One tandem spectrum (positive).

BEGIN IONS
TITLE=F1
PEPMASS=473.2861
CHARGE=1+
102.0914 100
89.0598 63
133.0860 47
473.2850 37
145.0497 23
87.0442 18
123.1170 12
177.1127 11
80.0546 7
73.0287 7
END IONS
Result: By mass alone: 133.0860 C6H13O3+, 102.0914 C5H12NO+, 89.0598 C4H9O2+. Possible markers: 133.0860 (polyethylene glycol unit), 89.0598 (polyethylene glycol unit). Candidate ion formulas, none certain: C23H41N2O8+ 0.36. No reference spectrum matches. RT 150 s.

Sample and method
Source given for the study: environmental samples
Acquired on: Q Exactive
Study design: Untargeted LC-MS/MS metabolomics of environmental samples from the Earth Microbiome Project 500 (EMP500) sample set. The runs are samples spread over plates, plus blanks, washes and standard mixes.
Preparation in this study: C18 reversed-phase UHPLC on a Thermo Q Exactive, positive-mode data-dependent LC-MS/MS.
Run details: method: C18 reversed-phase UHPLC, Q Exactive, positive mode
Project: EMP 500 Metabolomics
